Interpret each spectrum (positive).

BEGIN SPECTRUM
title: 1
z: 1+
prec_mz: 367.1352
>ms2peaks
81.0337; 19 <C5H5O+>
84.0446; 41 <C4H6NO+>
96.0445; 8 <C5H6NO+>
97.0286; 24 <C5H5O2+>
112.0758; 8 <C6H10NO+>
114.0549; 6 <C5H8NO2+>
125.0234; 5 <C6H5O3+>
128.0707; 70 <C6H10NO2+>
130.0500; 22 <C5H8NO3+>
130.0864; 30 <C6H12NO2+>
134.0601; 9 <C8H8NO+>
162.0552; 12 <C9H8NO2+>
172.0607; 8 <C7H10NO4+>
174.0763; 100 <C7H12NO4+>
180.0658; 6 <C9H10NO3+>
191.1030; 7 <C7H15N2O4+>
205.0020; 5
206.0458; 8 <C10H8NO4+>
208.0608; 51 <C10H10NO4+>
226.0715; 6 <C10H12NO5+>
242.0662; 6 <C10H12NO6+>
252.0505; 8 <C11H10NO6+>
269.1131; 15 <C12H17N2O5+ (CH6O5 lost)>
270.0610; 22 <C11H12NO7+ (C2H11NO3 lost)>
288.0717; 12 <C11H14NO8+ (C2H9NO2 lost)>
331.1140; 18 <C13H19N2O8+ (2 H2O lost)>
349.1261; 6 <C13H21N2O9+ (H2O lost)>
367.1373; 33 <precursor>
END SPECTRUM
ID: Likely formula C13H22N2O10 ([M+H]+, ion C13H23N2O10+). Estimated probability 0.87. RT 135 s.
Chance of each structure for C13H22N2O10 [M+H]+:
O=C(CCC(NC(=O)C1OC(O)C(O)C(O)C1O)C(=O)O)NCCO (in silico): 0.13
none of these: 0.87

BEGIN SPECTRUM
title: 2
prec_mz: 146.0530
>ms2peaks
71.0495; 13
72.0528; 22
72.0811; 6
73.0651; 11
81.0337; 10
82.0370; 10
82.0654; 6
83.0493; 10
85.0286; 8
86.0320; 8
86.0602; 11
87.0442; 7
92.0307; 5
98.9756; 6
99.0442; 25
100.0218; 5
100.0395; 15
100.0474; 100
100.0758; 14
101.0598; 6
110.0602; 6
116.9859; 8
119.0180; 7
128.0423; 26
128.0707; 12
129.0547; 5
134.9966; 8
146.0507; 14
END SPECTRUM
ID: Composition C6H9O4+; not identified further. The selected precursor is its M+1 isotope peak. RT 138 s.

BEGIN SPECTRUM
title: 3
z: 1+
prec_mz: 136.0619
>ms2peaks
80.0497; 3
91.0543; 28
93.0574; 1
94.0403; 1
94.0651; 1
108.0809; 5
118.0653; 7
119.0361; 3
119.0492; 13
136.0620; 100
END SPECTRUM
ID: Composition C5H6N5+; not identified further. RT 132 s.

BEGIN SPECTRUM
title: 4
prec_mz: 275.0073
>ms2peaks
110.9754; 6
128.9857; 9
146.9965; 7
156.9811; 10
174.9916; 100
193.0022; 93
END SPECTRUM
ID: Likely metal adduct ion. Estimated probability 0.89. RT 140 s.

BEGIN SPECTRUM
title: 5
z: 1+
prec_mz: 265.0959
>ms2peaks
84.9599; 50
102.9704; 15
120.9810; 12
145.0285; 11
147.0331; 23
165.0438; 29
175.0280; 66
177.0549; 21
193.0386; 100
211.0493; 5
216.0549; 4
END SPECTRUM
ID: Likely calcium adduct ion: CaC9H21O6+. Estimated probability 0.94. RT 130 s.

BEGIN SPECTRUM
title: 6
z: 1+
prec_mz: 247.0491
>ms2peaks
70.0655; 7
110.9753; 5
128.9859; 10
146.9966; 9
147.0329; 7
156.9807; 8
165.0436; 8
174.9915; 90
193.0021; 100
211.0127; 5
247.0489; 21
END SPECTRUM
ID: Likely metal adduct ion. Estimated probability 0.75. RT 141 s.

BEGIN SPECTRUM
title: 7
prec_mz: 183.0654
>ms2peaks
71.0496; 17 <C4H7O+>
81.0338; 21 <C5H5O+>
81.0701; 32 <C6H9+>
83.0493; 18 <C5H7O+>
85.0286; 32 <C4H5O2+ (C5H6O2 lost)>
91.0543; 22 <C7H7+ (C2H4O4 lost)>
95.0493; 65 <C6H7O+ (C3H4O3 lost)>
99.0442; 28 <C5H7O2+ (C4H4O2 lost)>
101.0235; 64 <C4H5O3+ (C5H6O lost)>
109.0286; 33 <C6H5O2+ (C3H6O2 lost)>
109.0649; 73 <C7H9O+ (C2H2O3 lost)>
111.0442; 74 <C6H7O2+ (C3H4O2 lost)>
113.0599; 38 <C6H9O2+ (C3H2O2 lost)>
119.0491; 21 <C8H7O+ (CH2O2 + H2O lost)>
120.0526; 36
123.0443; 100 <C7H7O2+ (C2H4O2 lost)>
124.0473; 42
127.0755; 16 <C7H11O2+ (C2O2 lost)>
136.0759; 34
137.0600; 99 <C8H9O2+ (CH2O2 lost)>
137.0794; 94
141.0547; 87 <C7H9O3+ (C2H2O lost)>
147.0571; 16
148.0474; 18
165.0549; 81 <C9H9O3+ (H2O lost)>
166.0586; 33
173.0126; 20
183.0651; 91 <precursor>
END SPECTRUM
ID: Likely formula C9H10O4 ([M+H]+, ion C9H11O4+). Estimated probability 0.84. RT 131 s.

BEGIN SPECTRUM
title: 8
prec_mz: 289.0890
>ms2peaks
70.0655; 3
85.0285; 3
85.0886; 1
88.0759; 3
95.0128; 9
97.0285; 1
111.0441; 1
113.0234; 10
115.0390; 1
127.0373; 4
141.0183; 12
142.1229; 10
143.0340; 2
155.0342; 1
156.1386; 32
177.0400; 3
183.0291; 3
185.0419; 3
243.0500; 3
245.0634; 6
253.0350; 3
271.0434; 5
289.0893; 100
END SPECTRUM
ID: Ion formula probably C10H18NaO8+. A better scan would help confirm this. RT 128 s.

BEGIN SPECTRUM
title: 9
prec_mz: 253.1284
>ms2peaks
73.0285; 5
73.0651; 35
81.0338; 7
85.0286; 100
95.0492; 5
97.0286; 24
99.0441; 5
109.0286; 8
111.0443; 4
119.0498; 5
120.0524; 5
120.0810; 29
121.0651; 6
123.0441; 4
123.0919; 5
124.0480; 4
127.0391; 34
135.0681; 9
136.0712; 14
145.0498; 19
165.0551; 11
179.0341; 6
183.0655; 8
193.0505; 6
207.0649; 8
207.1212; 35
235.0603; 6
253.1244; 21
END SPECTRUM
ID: Precursor loses C6H12O6 to 73.0651. Low-mass fragments fit 120.0810 C8H10N+, 73.0651 C4H9O+. Often a marker: 120.0810 (phenylalanine immonium); isomers are possible. RT 133 s.

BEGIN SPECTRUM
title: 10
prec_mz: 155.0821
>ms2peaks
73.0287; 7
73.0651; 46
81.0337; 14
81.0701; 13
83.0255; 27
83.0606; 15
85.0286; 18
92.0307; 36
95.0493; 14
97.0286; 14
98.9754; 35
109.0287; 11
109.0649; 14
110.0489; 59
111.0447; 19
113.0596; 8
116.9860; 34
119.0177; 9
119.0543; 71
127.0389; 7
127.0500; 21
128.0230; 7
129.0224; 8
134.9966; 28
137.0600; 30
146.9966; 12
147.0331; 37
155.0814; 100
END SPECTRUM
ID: Composition C7H11N2O2+; not identified further. A better scan would help confirm this. RT 131 s.

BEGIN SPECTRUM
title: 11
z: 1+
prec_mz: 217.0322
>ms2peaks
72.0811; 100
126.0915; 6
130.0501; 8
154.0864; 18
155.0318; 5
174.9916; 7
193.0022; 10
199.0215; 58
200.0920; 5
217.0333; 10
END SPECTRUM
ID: Composition C6H10NaO7+; not identified further. A better scan would help confirm this. Some main peaks are unassigned, so the spectrum may be mixed. RT 140 s.

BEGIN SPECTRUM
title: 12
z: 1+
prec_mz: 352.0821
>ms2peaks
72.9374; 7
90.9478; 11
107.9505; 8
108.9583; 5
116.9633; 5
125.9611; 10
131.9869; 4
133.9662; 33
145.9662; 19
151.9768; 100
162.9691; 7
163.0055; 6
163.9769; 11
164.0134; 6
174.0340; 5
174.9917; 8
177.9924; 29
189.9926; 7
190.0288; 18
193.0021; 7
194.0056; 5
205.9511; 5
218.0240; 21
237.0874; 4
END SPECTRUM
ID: Likely iron adduct ion: FeC12H24O8+. Estimated probability 0.87. RT 138 s.

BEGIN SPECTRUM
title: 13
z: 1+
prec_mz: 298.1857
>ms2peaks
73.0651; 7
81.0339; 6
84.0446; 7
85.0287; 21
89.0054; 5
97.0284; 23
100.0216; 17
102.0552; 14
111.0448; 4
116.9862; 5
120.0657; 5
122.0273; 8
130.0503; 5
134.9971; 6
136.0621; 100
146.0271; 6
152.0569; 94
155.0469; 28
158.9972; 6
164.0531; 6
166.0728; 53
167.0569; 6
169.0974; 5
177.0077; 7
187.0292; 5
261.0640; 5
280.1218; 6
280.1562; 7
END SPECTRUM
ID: Low-mass fragments fit 169.0974 C8H13N2O2+, 120.0657 C4H10NO3+, 102.0552 C4H8NO2+, 97.0284 C5H5O2+, 85.0287 C4H5O2+, 84.0446 C4H6NO+, 81.0339 C5H5O+, 73.0651 C4H9O+. RT 128 s.

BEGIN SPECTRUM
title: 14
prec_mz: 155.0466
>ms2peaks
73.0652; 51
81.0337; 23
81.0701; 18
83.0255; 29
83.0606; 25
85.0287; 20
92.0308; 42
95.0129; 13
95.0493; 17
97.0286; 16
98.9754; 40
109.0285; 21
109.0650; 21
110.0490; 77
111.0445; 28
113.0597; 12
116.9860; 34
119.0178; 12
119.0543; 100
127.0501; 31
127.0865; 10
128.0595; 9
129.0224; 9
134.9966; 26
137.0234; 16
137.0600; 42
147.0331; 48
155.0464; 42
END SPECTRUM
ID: Low-mass fragments fit 127.0501 C5H7N2O2+, 111.0445 C6H7O2+, 109.0285 C6H5O2+, 97.0286 C5H5O2+, 95.0129 C5H3O2+, 85.0287 C4H5O2+, 83.0606 C4H7N2+, 81.0337 C5H5O+, 73.0652 C4H9O+. RT 135 s.

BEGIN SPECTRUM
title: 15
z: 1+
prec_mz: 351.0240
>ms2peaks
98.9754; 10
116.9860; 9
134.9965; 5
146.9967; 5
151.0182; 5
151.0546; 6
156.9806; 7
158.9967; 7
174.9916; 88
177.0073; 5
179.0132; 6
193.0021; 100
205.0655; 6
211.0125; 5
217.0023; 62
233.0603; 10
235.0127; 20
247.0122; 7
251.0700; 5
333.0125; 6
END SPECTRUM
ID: Likely metal adduct ion. Estimated probability 0.61. RT 141 s.

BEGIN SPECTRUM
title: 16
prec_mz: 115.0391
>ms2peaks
72.9375; 3
73.0844; 3
74.9379; 3
87.0079; 12 <C3H3O3+ (C2H4 lost)>
87.0442; 72 <C4H7O2+ (CO lost)>
90.9479; 3
97.0285; 8 <C5H5O2+ (H2O lost)>
115.0391; 100 <precursor>
END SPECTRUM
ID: Likely formula C5H6O3 ([M+H]+, ion C5H7O3+). Estimated probability 0.88. RT 127 s.
Chance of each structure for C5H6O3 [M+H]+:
2,3-dihydro-1,4-dioxepin-5-one, O=C1C=COCCO1: 0.10
2H-pyran-4,5-diol, OC1=CCOC=C1O: 0.03
none of these: 0.87

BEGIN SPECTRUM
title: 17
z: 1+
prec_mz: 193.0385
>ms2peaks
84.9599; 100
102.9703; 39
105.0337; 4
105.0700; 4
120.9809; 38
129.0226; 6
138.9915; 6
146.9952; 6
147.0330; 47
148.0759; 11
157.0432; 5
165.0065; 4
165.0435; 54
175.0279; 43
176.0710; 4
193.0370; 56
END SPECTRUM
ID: Likely calcium adduct ion: CaC5H13O5+. Estimated probability 0.79. RT 135 s.

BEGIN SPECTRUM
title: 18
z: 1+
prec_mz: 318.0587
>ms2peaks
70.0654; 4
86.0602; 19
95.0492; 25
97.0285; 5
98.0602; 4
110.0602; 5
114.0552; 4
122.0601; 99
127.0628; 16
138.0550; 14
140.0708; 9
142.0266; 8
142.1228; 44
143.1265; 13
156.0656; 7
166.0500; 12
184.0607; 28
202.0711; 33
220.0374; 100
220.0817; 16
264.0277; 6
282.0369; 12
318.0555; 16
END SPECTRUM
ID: Precursor loses 2 H2O to 282.0369, H3PO4 to 220.0817. Tentative formulas, best first: C8H17NO10P+ 0.63. If C8H17NO10P+: fragment formulas: 282.0369 C8H13NO8P+, 264.0277 C8H11NO7P+, 220.0817 C8H14NO6+, 220.0374 C7H11NO5P+, 166.0500 C8H8NO3+, 156.0656 C7H10NO3+, 142.0266 C2H9NO4P+, 140.0708 C7H10NO2+, 138.0550 C7H8NO2+, 122.0601 C7H8NO+, 114.0552 C5H8NO2+, 110.0602 C6H8NO+, 98.0602 C5H8NO+, 97.0285 C5H5O2+, 95.0492 C6H7O+, 86.0602 C4H8NO+, 70.0654 C4H8N+. RT 129 s.

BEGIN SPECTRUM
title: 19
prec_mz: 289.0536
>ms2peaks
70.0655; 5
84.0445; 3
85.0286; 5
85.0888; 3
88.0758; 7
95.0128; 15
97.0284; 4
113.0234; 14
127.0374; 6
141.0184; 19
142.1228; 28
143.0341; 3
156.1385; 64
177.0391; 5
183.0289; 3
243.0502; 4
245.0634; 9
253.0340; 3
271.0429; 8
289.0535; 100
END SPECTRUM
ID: Composition C9H14NaO9+; not identified further. A better scan would help confirm this. RT 126 s.

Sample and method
Source: Solanum lycopersicum
Instrument: Q Exactive
Preparation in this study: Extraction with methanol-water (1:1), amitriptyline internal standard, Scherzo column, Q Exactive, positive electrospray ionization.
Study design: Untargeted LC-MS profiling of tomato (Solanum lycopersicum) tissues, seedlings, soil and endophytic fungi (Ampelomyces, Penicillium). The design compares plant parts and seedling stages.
Material: Locular Tissue
Method: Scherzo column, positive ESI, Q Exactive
Extract: methanol-water (1:1)
Title: Tomato Endophyte Positive Mode
